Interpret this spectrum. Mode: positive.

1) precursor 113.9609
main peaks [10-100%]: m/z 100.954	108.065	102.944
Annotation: Likely inorganic or metal-containing ion. A better scan would help confirm this. Estimated probability 0.77. Observed at 12.5 min.

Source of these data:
MS platform: maXis
Run type: standard
Extract: methanol (100%)
Method: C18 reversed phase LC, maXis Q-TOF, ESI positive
Material: standard mix: sulfamethazine, sulfamethizole, sulfachloropyridazine, sulfadimethoxine, amitriptyline, coumarin
Data set: 3D Atta texana fungus garden deconstruction - raw data
Keywords: Atta texana, Fungus-growing Atta texana
Accession: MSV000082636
